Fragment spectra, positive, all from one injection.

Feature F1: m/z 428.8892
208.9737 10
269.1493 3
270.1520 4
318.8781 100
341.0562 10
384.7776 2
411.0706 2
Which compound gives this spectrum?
Likely Tris(1,3-dichloro-2-propyl) phosphate, O=P(OC(CCl)CCl)(OC(CCl)CCl)OC(CCl)CCl (C9H15Cl6O4P, [M+H]+). This scan alone may not settle the call. Elutes at 1.9 min.
Candidates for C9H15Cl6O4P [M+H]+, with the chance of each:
  Tris(1,3-dichloro-2-propyl) phosphate, O=P(OC(CCl)CCl)(OC(CCl)CCl)OC(CCl)CCl (75%)
  other (25%)

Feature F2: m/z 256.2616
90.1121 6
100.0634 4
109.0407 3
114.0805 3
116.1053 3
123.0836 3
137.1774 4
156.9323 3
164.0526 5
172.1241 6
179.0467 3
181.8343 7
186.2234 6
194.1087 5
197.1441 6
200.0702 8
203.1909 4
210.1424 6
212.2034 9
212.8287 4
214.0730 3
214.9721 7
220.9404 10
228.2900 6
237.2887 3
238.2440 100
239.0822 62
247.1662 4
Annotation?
Ion formula probably C16H34NO+. This scan alone may not settle the call. Much of the strong signal is not assigned to this ion. Elutes at 2.2 min.

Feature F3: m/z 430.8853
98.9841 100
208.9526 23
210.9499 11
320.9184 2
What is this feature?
Likely inorganic or metal-containing ion. Elutes at 2.4 min.

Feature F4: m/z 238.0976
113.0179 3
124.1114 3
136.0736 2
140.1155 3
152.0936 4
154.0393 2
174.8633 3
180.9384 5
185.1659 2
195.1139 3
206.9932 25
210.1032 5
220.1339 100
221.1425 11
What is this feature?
Composition C13H17ClNO+; not identified further. This scan alone may not settle the call. Much of the strong signal is not assigned to this ion. Elutes at 2.5 min.

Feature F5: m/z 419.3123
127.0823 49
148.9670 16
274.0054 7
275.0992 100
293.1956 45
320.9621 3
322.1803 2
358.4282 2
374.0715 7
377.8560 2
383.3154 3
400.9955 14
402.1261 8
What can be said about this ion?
Ion formula probably C26H43O4+. This scan alone may not settle the call. Much of the strong signal is not assigned to this ion. Elutes at 2.6 min.

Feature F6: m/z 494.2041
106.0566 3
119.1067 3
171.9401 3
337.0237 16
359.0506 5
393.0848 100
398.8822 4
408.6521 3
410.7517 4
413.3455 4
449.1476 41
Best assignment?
Neutral losses: C2H7N to 449.1476. Tentative formulas, best first: C21H38NO8P2+ 0.18. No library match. Elutes at 2.9 min.

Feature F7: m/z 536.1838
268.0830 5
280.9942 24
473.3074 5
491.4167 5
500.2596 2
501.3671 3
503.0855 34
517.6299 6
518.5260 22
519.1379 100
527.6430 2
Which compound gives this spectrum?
Likely siloxane background ion. This scan alone may not settle the call. Elutes at 3.0 min.

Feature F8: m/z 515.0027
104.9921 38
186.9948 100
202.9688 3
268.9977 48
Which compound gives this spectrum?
Tentative formulas, best first: C17H11N2O17+ 0.12. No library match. Elutes at 3.4 min.

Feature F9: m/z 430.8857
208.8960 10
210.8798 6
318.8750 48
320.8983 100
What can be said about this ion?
Likely inorganic or metal-containing ion. Elutes at 3.6 min.

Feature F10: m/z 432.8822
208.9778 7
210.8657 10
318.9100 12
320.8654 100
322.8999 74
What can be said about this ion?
Likely inorganic or metal-containing ion. Elutes at 3.6 min.

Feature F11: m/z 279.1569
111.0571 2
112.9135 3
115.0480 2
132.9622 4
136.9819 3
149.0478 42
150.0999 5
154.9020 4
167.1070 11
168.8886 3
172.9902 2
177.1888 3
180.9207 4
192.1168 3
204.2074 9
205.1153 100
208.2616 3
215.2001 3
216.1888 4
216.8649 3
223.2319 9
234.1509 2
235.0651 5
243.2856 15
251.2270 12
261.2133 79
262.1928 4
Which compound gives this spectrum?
Ion formula probably C16H23O4+. This scan alone may not settle the call. Much of the strong signal is not assigned to this ion. Elutes at 3.8 min.

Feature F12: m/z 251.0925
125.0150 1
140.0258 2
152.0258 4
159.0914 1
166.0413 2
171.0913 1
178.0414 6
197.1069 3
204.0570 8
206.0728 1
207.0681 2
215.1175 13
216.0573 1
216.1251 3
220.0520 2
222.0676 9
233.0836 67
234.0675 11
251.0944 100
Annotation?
Neutral losses: NH3 to 234.0675, H2O to 233.0836, HCl to 215.1175. Peaks explained: 233.0836 C13H14ClN2+, 215.1175 C13H15N2O+. Ion C13H16ClN2O+, likely [M+H]+ of C13H15ClN2O; structure open. Elutes at 4.1 min.

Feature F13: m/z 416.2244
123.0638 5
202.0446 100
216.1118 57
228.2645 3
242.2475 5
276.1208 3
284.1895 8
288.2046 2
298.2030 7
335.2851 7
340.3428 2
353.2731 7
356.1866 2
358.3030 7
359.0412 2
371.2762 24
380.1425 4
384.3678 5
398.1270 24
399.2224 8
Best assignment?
Composition C20H34NO8+; not identified further. This scan alone may not settle the call. Much of the strong signal is not assigned to this ion. Elutes at 4.2 min.

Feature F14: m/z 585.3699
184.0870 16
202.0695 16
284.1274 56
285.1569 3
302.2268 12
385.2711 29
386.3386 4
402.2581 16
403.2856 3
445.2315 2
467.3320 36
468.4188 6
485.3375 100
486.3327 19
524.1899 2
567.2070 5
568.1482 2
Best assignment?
Ion formula probably C30H53N2O9+. This scan alone may not settle the call. Elutes at 4.2 min.

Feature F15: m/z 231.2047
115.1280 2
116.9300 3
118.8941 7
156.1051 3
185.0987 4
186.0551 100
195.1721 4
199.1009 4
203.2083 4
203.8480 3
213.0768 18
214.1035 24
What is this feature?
Ion formula probably C12H27N2O2+. This scan alone may not settle the call. Much of the strong signal is not assigned to this ion. Elutes at 4.3 min.

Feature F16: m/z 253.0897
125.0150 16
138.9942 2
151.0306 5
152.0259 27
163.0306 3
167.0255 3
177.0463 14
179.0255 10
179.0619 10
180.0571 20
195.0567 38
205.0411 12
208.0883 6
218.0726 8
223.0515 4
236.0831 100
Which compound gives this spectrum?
Likely calcium adduct ion: CaC10H19N3S+. Elutes at 4.3 min.

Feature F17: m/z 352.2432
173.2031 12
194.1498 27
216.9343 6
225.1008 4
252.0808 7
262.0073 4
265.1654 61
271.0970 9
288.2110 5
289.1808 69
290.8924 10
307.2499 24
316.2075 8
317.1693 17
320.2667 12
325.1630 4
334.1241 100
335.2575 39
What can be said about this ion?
Composition C18H35NNaO4+; not identified further. Another ion of the same compound would help confirm this. Elutes at 4.5 min.

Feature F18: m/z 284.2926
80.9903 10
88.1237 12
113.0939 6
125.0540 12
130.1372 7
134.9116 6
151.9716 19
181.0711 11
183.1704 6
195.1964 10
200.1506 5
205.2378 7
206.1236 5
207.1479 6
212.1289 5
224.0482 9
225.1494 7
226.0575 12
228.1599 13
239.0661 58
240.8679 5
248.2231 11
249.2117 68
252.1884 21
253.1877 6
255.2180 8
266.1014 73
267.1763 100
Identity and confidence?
Ion formula probably C18H38NO+. Elutes at 4.7 min.

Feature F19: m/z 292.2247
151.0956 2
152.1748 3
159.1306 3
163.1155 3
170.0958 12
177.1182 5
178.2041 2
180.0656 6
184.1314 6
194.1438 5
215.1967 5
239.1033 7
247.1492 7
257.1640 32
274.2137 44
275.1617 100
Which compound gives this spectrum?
Ion formula probably C18H30NO2+. This scan alone may not settle the call. Much of the strong signal is not assigned to this ion. Elutes at 4.9 min.

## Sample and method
Sample origin: Mus musculus
MS platform: LTQ Orbitrap Velos
Run details: material: brain cortex; extract: MPLEx chloroform/methanol, lipid phase; time: 1 days; treatment: wild-type West Nile virus; strain: C57BL/6J; method: LC-MS/MS lipidomics, positive mode, C18 150 mm
Title: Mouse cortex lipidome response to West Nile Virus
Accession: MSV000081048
